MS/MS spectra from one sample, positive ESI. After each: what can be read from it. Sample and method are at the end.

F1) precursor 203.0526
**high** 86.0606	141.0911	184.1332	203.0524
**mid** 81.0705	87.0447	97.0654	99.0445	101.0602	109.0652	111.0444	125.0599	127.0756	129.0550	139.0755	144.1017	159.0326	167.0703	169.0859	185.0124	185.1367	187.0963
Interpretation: Small ions: 101.0602 C5H9O2+, 87.0447 C4H7O2+. Elutes at 51 s.

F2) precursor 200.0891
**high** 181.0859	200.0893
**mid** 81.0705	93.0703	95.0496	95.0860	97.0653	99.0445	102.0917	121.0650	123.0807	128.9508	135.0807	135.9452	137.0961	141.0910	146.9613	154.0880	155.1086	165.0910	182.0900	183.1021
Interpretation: Small ions: 102.0917 C5H12NO+. Elutes at 84 s.

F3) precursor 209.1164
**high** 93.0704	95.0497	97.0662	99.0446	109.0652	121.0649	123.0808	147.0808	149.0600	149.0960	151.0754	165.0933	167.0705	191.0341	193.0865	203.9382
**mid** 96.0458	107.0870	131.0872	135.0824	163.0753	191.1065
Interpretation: The ion is C12H17O3+. Elutes at 90 s.

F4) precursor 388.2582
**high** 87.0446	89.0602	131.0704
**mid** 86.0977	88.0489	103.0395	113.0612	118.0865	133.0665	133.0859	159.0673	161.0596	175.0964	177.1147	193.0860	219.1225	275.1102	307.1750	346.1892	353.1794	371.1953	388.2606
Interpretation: Candidate ion formulas, none certain: C18H40NNaO4P+ 0.08. Small ions: 118.0865 C5H12NO2+, 103.0395 C4H7O3+, 89.0602 C4H9O2+, 87.0446 C4H7O2+. Often a marker: 89.0602 (polyethylene glycol unit); isomers are possible. Elutes at 102 s.

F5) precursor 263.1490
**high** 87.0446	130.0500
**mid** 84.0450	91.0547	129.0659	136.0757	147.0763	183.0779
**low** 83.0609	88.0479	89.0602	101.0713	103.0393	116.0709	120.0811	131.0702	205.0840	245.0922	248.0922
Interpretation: Best ion formula, uncertain: C12H23O6+. This spectrum alone may not be enough to confirm it. Much of the strong signal is not assigned to this ion. Elutes at 103 s.

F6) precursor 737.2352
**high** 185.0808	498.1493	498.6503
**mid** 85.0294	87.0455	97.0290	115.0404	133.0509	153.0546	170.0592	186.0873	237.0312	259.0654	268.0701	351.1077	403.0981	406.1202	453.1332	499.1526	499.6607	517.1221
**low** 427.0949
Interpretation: Small ions: 97.0290 C5H5O2+, 85.0294 C4H5O2+. Elutes at 112 s.

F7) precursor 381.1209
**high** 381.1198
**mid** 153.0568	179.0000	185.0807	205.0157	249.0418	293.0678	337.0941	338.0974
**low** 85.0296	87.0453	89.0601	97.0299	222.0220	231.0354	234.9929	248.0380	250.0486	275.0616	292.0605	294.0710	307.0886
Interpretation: Small ions: 89.0601 C4H9O2+. Elutes at 112 s.

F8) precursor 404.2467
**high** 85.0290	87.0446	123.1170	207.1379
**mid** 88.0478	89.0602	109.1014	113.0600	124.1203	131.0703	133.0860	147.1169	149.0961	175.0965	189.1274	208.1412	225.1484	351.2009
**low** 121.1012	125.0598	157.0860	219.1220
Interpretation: Candidate ion formulas, none certain: C20H38NO5S+ 0.58. If right, neutral C20H37NO5S, [M+H]+. If C20H38NO5S+: fragment formulas: 351.2009 C20H31O3S+, 225.1484 C13H21O3+, 207.1379 C13H19O2+, 189.1274 C13H17O+, 175.0965 C8H15O4+, 157.0860 C8H13O3+, 149.0961 C10H13O+, 147.1169 C11H15+, 131.0703 C6H11O3+, 123.1170 C9H15+, 113.0600 C6H9O2+, 109.1014 C8H13+, 87.0446 C4H7O2+, 85.0290 C4H5O2+. Elutes at 116 s.

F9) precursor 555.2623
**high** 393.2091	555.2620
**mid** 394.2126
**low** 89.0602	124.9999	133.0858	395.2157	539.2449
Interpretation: Ion C22H44NaO14+, likely [M+Na]+ of C22H44O14; structure open. (p = 0.77). Elutes at 117 s.
Assigned peaks: 555.2620 precursor; 393.2091 C16H34NaO9+; 89.0602 C4H9O2+
Ranked candidates for C22H44O14 [M+Na]+: OCCOCCOCCOCCOCCOCCOCCOCCOC1OC(CO)C(O)C(O)C1O (in silico) (0.18); other (0.82)

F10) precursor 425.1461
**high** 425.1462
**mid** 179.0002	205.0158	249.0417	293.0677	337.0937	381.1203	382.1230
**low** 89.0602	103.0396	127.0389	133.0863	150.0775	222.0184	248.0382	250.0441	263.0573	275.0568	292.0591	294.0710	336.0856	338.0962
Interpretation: Likely iron adduct ion: FeC17H32NO6Na+. (p = 0.68). Elutes at 121 s.

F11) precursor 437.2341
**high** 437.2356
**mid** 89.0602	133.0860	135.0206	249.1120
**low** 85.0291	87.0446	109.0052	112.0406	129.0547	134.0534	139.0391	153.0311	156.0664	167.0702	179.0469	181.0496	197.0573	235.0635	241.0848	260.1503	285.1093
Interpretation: [M+Na]+ of C18H38O10, probably Nonaethylene glycol, OCCOCCOCCOCCOCCOCCOCCOCCOCCO. Class: Organooxygen compounds. Another ion of the same compound would help confirm this. (p = 0.83). Elutes at 149 s.
Assigned peaks: 437.2356 precursor; 181.0496 C9H9O4+; 167.0702 C9H11O3+; 139.0391 C7H7O3+; 129.0547 C6H9O3+; 89.0602 C4H9O2+; 87.0446 C4H7O2+; 85.0291 C4H5O2+

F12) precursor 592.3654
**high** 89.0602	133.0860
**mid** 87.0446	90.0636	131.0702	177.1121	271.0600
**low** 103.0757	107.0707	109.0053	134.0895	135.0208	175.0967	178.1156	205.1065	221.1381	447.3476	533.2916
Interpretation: Small ions: 89.0602 C4H9O2+, 87.0446 C4H7O2+. Often a marker: 89.0602 (polyethylene glycol unit); isomers are possible. Elutes at 166 s.

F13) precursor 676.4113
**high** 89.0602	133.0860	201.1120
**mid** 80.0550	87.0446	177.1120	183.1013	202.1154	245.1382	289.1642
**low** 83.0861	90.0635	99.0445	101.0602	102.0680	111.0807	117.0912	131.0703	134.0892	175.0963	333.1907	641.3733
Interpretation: Ion C30H62NO15+, likely [M+NH4]+ of C30H58O15; structure open. (p = 0.89). Elutes at 201 s.
Assigned peaks: 333.1907 C16H29O7+; 289.1642 C14H25O6+; 245.1382 C12H21O5+; 201.1120 C10H17O4+; 183.1013 C10H15O3+; 101.0602 C5H9O2+; 99.0445 C5H7O2+; 89.0602 C4H9O2+; 87.0446 C4H7O2+; 83.0861 C6H11+
Ranked candidates for C30H58O15 [M+NH4]+: O=C(O)CCCCCCC(=O)OCCOCCOCCOCCOCCOCCOCCOCCOCCOCCOCCO (in silico) (0.07); O=C(CCCCCCC(=O)OCCOCCOCCOCCOCCOCCO)OCCOCCOCCOCCOCCO (in silico) (0.04); other (0.89)

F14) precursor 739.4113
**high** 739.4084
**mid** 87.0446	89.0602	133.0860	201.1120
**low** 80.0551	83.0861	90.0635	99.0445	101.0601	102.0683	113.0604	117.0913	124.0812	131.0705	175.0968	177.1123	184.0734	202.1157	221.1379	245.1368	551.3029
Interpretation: Ion C33H64NaO16+, likely [M+Na]+ of C33H64O16; structure open. Another ion of the same compound would help confirm this. (p = 0.74). Elutes at 216 s.
Assigned peaks: 739.4084 precursor; 551.3029 C24H48NaO12+; 201.1120 C10H17O4+; 131.0705 C6H11O3+; 101.0601 C5H9O2+; 99.0445 C5H7O2+; 89.0602 C4H9O2+; 87.0446 C4H7O2+; 83.0861 C6H11+

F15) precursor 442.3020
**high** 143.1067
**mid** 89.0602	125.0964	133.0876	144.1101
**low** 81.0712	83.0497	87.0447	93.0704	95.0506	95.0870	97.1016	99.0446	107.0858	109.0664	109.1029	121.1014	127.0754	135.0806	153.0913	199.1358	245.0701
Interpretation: Candidate ion formulas, none certain: C20H44NO9+ 0.19. Small ions: 89.0602 C4H9O2+. Elutes at 232 s.

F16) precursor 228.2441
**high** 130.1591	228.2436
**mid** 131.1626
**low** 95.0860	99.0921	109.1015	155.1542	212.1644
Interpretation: Candidate ion formulas, none certain: C13H30N3+ 0.12. Small ions: 130.1591 C8H20N+. Elutes at 237 s.

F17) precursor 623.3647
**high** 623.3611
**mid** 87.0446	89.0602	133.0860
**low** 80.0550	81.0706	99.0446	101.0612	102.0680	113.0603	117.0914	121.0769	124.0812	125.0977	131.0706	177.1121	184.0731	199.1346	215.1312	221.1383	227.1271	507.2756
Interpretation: [M+Na]+ of C28H56O13; best candidate, uncertain: CCCCCC(=O)OCCOCCOCCOCCOCCOCCOCCOCCOCCOCCOCCO. Another ion of the same compound would help confirm this. (p = 0.64). Elutes at 238 s.
Assigned peaks: 623.3611 precursor; 507.2756 C22H44NaO11+; 227.1271 C12H19O4+; 221.1383 C10H21O5+; 131.0706 C6H11O3+; 117.0914 C6H13O2+; 113.0603 C6H9O2+; 99.0446 C5H7O2+; 89.0602 C4H9O2+; 87.0446 C4H7O2+; 81.0706 C6H9+

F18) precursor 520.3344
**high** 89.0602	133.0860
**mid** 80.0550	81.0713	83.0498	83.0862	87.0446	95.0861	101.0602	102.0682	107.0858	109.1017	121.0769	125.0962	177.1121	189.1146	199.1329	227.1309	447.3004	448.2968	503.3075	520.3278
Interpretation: [M+NH4]+ of C22H46O12, probably undecaethylene glycol, OCCOCCOCCOCCOCCOCCOCCOCCOCCOCCOCCO. (p = 0.75). Elutes at 239 s.
Assigned peaks: 520.3278 precursor; 503.3075 C22H47O12+ (loss of NH3); 199.1329 C11H19O3+; 125.0962 C8H13O+; 109.1017 C8H13+; 107.0858 C8H11+; 101.0602 C5H9O2+; 95.0861 C7H11+; 89.0602 C4H9O2+; 87.0446 C4H7O2+; 83.0862 C6H11+; 83.0498 C5H7O+
Ranked candidates for C22H46O12 [M+NH4]+: undecaethylene glycol, OCCOCCOCCOCCOCCOCCOCCOCCOCCOCCOCCO (0.75); other (0.25)

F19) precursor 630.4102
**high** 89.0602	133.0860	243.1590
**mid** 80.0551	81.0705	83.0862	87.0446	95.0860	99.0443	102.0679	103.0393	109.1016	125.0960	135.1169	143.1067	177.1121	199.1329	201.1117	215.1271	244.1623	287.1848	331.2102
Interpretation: Small ions: 135.1169 C10H15+, 109.1016 C8H13+, 103.0393 C4H7O3+, 95.0860 C7H11+, 89.0602 C4H9O2+, 87.0446 C4H7O2+, 83.0862 C6H11+, 81.0705 C6H9+. Often a marker: 89.0602 (polyethylene glycol unit); isomers are possible. Elutes at 240 s.

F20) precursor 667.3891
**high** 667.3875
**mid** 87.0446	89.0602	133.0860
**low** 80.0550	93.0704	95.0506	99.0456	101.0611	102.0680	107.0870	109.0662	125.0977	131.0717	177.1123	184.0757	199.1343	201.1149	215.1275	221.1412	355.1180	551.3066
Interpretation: [M+Na]+ of C30H60O14; best candidate, uncertain: CCCCCC(=O)OCCOCCOCCOCCOCCOCCOCCOCCOCCOCCOCCOCCO. Class: Fatty Acyls. Another ion of the same compound would help confirm this. (p = 0.68). Elutes at 240 s.
Assigned peaks: 667.3875 precursor; 551.3066 C24H48NaO12+; 215.1275 C11H19O4+; 199.1343 C11H19O3+; 93.0704 C7H9+; 89.0602 C4H9O2+; 87.0446 C4H7O2+

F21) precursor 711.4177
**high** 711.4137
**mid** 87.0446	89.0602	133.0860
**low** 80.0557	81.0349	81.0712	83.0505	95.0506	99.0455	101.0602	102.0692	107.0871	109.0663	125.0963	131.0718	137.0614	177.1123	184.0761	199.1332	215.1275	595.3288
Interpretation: Small ions: 101.0602 C5H9O2+, 89.0602 C4H9O2+, 87.0446 C4H7O2+. Often a marker: 89.0602 (polyethylene glycol unit); isomers are possible. Elutes at 241 s.

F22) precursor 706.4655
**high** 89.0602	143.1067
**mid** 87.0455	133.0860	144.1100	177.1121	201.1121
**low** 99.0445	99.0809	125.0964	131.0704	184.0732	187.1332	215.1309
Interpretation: Candidate ion formulas, none certain: C36H69NO10P+ 0.22. Small ions: 89.0602 C4H9O2+. Often a marker: 89.0602 (polyethylene glycol unit); isomers are possible. Elutes at 242 s.

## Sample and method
Listed for the study as a whole: Homo sapiens, environmental samples
Instrument: Orbitrap (Q-Exactive)
Study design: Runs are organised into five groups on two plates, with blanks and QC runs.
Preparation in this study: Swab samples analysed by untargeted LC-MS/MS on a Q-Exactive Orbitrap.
Material: swab
Accession: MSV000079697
